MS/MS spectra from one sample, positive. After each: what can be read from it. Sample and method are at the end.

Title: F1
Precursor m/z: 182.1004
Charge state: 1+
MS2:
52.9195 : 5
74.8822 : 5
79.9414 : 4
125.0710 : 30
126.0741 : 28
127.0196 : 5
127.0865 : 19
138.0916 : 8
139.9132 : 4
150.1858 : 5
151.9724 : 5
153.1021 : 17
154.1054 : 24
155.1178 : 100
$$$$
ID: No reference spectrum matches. No confident formula. Observed at 71 s.

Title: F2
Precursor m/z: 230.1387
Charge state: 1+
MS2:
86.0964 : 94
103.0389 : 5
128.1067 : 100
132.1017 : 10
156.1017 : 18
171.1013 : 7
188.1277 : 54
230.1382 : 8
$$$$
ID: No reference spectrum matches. No confident formula. By mass alone: 171.1013 C9H15O3+, 156.1017 C8H14NO2+, 132.1017 C6H14NO2+, 128.1067 C7H14NO+, 86.0964 C5H12N+. Possible markers: 86.0964 (leucine or isoleucine immonium). Observed at 352 s.

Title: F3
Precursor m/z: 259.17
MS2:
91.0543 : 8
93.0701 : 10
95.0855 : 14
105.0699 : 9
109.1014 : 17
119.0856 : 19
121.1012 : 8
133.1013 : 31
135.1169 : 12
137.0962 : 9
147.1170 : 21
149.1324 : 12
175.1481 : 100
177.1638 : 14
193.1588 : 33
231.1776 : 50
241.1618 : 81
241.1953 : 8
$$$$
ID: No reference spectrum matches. No confident formula. By mass alone: 149.1324 C11H17+, 147.1170 C11H15+, 137.0962 C9H13O+, 135.1169 C10H15+, 133.1013 C10H13+, 121.1012 C9H13+, 119.0856 C9H11+, 109.1014 C8H13+, 105.0699 C8H9+, 95.0855 C7H11+, 93.0701 C7H9+, 91.0543 C7H7+. Observed at 898 s.

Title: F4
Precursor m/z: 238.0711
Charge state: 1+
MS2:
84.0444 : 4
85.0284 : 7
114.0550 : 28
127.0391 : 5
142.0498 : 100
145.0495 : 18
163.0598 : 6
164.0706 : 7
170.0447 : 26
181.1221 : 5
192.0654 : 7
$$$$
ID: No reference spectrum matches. No confident formula. By mass alone: 170.0447 C7H8NO4+, 145.0495 C6H9O4+, 142.0498 C6H8NO3+, 114.0550 C5H8NO2+, 85.0284 C4H5O2+. Observed at 208 s.

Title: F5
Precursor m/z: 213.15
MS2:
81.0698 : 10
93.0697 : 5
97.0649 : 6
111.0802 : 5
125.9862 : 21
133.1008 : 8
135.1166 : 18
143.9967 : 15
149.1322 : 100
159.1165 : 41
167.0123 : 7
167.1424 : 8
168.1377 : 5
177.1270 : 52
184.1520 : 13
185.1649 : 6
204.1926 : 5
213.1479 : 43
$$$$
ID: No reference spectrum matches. No confident formula. By mass alone: 159.1165 C12H15+, 149.1322 C11H17+, 135.1166 C10H15+, 111.0802 C7H11O+, 97.0649 C6H9O+, 93.0697 C7H9+, 81.0698 C6H9+. Observed at 939 s.

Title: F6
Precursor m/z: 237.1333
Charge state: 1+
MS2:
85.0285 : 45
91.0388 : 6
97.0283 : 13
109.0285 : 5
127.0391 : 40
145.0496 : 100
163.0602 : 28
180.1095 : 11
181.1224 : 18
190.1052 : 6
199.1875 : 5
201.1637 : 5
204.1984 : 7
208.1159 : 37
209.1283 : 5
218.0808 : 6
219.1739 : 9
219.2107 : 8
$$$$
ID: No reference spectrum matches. No confident formula. By mass alone: 163.0602 C6H11O5+, 91.0388 C3H7O3+. Possible markers: 163.0602 (hexose oxonium). Observed at 223 s.

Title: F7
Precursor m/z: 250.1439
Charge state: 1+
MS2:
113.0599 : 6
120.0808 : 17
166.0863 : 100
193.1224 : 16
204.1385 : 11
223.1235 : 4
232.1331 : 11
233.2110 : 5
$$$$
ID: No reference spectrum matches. No confident formula. By mass alone: 166.0863 C9H12NO2+, 120.0808 C8H10N+, 113.0599 C6H9O2+. Possible markers: 120.0808 (phenylalanine immonium). Observed at 748 s.

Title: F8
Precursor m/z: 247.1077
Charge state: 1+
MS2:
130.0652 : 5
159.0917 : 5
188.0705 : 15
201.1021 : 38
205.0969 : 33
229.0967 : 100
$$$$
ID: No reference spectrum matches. No confident formula. By mass alone: 159.0917 C10H11N2+, 130.0652 C9H8N+. Observed at 422 s.

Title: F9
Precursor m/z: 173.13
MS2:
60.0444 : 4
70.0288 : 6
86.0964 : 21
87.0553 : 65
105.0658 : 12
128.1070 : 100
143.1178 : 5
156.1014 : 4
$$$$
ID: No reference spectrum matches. No confident formula. By mass alone: 128.1070 C7H14NO+, 105.0658 C3H9N2O2+, 87.0553 C3H7N2O+, 86.0964 C5H12N+, 70.0288 C3H4NO+. Possible markers: 86.0964 (leucine or isoleucine immonium). Observed at 150 s.

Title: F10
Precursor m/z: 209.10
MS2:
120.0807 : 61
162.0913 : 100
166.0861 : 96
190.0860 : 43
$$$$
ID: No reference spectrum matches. No confident formula. Observed at 406 s.

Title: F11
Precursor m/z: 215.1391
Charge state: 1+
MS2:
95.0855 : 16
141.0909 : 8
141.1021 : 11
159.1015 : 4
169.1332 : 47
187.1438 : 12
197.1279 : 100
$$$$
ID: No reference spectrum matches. No confident formula. By mass alone: 169.1332 C9H17N2O+, 141.1021 C7H13N2O+, 141.0909 C8H13O2+, 95.0855 C7H11+. Observed at 162 s.

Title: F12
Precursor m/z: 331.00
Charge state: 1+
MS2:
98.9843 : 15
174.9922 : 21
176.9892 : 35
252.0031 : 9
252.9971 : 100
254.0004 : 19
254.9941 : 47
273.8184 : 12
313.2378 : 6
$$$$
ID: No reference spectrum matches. No confident formula. Observed at 1082 s.

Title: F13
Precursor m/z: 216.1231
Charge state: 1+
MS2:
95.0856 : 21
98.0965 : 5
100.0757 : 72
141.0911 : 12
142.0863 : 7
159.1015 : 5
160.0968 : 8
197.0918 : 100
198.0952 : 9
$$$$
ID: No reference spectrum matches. No confident formula. By mass alone: 160.0968 C7H14NO3+, 142.0863 C7H12NO2+, 141.0911 C8H13O2+, 100.0757 C5H10NO+, 95.0856 C7H11+. Observed at 129 s.

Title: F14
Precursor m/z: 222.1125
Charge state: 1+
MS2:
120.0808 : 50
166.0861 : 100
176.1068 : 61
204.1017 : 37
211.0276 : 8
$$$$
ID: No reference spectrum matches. No confident formula. By mass alone: 166.0861 C9H12NO2+, 120.0808 C8H10N+. Possible markers: 120.0808 (phenylalanine immonium). Observed at 545 s.

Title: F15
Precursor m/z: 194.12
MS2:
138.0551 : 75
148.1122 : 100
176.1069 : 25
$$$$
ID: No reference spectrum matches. No confident formula. Observed at 854 s.

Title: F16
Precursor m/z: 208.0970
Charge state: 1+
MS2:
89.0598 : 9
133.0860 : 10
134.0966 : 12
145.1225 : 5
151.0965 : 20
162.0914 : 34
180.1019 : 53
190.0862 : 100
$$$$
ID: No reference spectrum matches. No confident formula. By mass alone: 145.1225 C8H17O2+, 134.0966 C9H12N+, 89.0598 C4H9O2+. Observed at 712 s.

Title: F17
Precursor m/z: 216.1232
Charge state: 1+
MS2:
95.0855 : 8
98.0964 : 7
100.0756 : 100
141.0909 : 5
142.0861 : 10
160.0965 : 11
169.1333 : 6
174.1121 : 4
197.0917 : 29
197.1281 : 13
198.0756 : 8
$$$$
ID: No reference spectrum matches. No confident formula. By mass alone: 160.0965 C7H14NO3+, 142.0861 C7H12NO2+, 100.0756 C5H10NO+, 98.0964 C6H12N+, 95.0855 C7H11+. Observed at 73 s.

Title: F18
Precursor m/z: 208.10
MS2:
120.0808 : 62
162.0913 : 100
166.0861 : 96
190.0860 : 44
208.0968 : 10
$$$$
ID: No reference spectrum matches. No confident formula. Observed at 405 s.

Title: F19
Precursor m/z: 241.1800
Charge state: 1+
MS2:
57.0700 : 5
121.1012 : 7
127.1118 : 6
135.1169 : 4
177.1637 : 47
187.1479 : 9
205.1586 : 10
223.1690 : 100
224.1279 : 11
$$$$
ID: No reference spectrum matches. No confident formula. By mass alone: 127.1118 C8H15O+, 121.1012 C9H13+. Observed at 1016 s.

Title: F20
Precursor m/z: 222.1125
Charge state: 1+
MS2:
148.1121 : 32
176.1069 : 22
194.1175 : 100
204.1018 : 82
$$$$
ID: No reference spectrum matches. No confident formula. By mass alone: 148.1121 C10H14N+. Observed at 858 s.

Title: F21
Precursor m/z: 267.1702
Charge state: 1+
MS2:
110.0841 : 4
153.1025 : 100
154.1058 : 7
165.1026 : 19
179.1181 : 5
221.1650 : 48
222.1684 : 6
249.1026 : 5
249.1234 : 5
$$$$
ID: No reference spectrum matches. No confident formula. By mass alone: 153.1025 C8H13N2O+. Observed at 360 s.

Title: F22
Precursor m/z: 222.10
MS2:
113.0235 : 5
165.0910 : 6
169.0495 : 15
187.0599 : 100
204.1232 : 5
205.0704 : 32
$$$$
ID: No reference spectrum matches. No confident formula. By mass alone: 165.0910 C10H13O2+. Observed at 100 s.

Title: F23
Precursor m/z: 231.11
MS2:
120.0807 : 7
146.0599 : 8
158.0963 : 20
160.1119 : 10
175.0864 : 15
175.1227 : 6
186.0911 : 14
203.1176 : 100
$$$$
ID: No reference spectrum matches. No confident formula. By mass alone: 160.1119 C11H14N+, 120.0807 C8H10N+. Observed at 266 s.

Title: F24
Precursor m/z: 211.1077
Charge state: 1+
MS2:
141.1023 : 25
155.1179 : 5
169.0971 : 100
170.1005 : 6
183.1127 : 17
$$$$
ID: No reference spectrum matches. No confident formula. By mass alone: 169.0971 C8H13N2O2+, 155.1179 C8H15N2O+, 141.1023 C7H13N2O+. Observed at 199 s.

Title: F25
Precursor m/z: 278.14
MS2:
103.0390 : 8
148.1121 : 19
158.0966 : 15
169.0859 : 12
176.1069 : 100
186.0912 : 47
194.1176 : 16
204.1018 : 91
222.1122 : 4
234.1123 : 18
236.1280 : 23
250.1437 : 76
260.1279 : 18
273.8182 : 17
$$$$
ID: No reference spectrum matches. No confident formula. By mass alone: 169.0859 C9H13O3+, 158.0966 C11H12N+, 148.1121 C10H14N+, 103.0390 C4H7O3+. Observed at 583 s.

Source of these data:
Organism listed for the study: Bacteria
Mass spectrometer: LTQ Orbitrap
Study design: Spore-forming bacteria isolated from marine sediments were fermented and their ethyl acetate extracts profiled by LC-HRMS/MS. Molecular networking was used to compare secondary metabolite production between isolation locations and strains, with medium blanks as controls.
Method: LTQ Orbitrap positive mode
Strain: isolate KP136
Material: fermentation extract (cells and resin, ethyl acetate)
Medium: ISP-2 broth with sea salt
Study: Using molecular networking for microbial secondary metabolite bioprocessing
Tags: Actinomycetes, Bacillus
